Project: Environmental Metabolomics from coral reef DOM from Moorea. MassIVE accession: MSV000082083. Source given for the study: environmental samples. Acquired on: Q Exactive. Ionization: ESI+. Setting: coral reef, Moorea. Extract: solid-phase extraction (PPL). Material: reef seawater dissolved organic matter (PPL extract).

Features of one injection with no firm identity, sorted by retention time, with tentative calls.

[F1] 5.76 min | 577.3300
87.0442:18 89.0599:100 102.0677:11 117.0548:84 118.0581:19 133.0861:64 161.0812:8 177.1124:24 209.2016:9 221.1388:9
Fragments with one fitting formula: 161.0812 C7H13O4+, 133.0861 C6H13O3+, 117.0548 C5H9O3+, 89.0599 C4H9O2+, 87.0442 C4H7O2+. Possible markers: 133.0861 (polyethylene glycol unit), 89.0599 (polyethylene glycol unit).

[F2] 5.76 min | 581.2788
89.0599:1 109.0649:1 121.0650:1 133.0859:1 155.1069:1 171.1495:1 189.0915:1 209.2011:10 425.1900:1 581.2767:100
Fragments with one fitting formula: 171.1495 C9H19N2O+, 155.1069 C9H15O2+, 133.0859 C6H13O3+, 121.0650 C8H9O+, 109.0649 C7H9O+, 89.0599 C4H9O2+.

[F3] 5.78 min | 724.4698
87.0442:17[C4H7O2+] 89.0599:100[C4H9O2+] 99.0806:14[C6H11O+] 113.0962:6[C7H13O+] 131.0703:5[C6H11O3+] 133.0861:79[C6H13O3+] 143.1070:7[C8H15O2+] 177.1124:22[C8H17O4+] 221.1393:4[C10H21O5+] 231.1594:6[C12H23O4+]
Ion formula probably C32H70NO16+.
Chance of each structure for C32H66O16 [M+NH4]+: OCCOCCOCCOCCOCCOCCOCCOCCCCOCCOCCOCCOCCOCCOCCOCCO (in silico): 11% | CCOCCOCCOCCOCCOCCOCCOCCOCCOCCOCCOCCOCCOCCOCCOCCO: 4% | something else: 85%

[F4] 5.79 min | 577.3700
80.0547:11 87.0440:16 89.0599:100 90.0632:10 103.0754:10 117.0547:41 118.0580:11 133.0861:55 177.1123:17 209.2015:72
Formula candidates: C28H53N2O10+ (score 0.69, explains 74%). If right, neutral C28H49NO10, [M+NH4]+. Under C28H53N2O10+: main product ions: 209.2015 C13H25N2+, 177.1123 C8H17O4+, 133.0861 C6H13O3+, 117.0547 C5H9O3+, 103.0754 C5H11O2+, 89.0599 C4H9O2+, 87.0440 C4H7O2+.

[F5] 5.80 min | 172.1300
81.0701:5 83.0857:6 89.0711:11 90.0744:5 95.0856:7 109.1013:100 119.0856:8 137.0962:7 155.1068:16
Not annotated.

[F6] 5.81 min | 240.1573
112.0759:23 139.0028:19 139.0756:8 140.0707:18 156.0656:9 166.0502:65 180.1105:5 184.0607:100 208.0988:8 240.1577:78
No annotation.

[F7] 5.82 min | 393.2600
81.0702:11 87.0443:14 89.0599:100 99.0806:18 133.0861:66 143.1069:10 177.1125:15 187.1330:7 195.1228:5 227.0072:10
Fragments with one fitting formula: 143.1069 C8H15O2+, 133.0861 C6H13O3+, 99.0806 C6H11O+, 89.0599 C4H9O2+, 87.0443 C4H7O2+, 81.0702 C6H9+. Possible markers: 133.0861 (polyethylene glycol unit), 89.0599 (polyethylene glycol unit). Formula candidates: C18H37N2O7+ (score 0.29, explains 74%).

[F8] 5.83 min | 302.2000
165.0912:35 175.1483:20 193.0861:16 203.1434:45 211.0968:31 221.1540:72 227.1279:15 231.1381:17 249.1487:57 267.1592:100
Unassigned.

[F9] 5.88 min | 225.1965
105.0701:9[C8H9+] 119.0858:10[C9H11+] 137.0962:9[C9H13O+ loss of C4H12N2] 143.1181:36[C7H15N2O+ loss of C6H10] 147.0806:9 165.0913:19 179.1070:11 193.0860:9 207.1377:15 225.1965:100[C13H25N2O+ (precursor)]
Likely formula C13H24N2O ([M+H]+, ion C13H25N2O+). This scan alone may not settle the call.

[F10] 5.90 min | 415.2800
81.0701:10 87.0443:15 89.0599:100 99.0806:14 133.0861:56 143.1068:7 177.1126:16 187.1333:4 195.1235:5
Fragments with one fitting formula: 143.1068 C8H15O2+, 133.0861 C6H13O3+, 99.0806 C6H11O+, 89.0599 C4H9O2+, 87.0443 C4H7O2+, 81.0701 C6H9+. Possible markers: 133.0861 (polyethylene glycol unit), 89.0599 (polyethylene glycol unit). Formula candidates: C21H39N2O6+ (score 0.21, explains 81%).

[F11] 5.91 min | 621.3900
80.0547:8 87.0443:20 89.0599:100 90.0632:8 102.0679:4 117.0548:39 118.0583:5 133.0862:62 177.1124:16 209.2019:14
Ion formula probably C27H58NO14+. The selected precursor is its M+1 isotope peak.

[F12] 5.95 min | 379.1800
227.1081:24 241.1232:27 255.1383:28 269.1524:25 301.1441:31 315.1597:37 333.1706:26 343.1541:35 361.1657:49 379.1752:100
Reads as calcium adduct ion (CaC16H34NO4Cl+).

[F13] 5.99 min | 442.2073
287.1285:38 329.1393:47[C19H21O5+] 343.1556:41 347.1501:55[C19H23O6+ loss of C2H9NO3] 361.1660:50[C20H25O6+ loss of CH7NO3] 375.1452:41[C20H23O7+ loss of CH9NO2] 389.1573:62 393.1562:47 407.1724:100 425.1862:44
Likely formula C21H28O9 ([M+NH4]+, ion C21H32NO9+).

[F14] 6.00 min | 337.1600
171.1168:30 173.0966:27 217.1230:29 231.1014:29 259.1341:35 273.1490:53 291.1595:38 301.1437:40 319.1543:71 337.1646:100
Reads as calcium adduct ion (CaC13H31NO4S+).

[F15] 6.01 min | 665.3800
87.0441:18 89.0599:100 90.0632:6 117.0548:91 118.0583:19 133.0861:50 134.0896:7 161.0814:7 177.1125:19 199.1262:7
Ion formula probably C28H58NO16+. The selected precursor is its M+1 isotope peak.
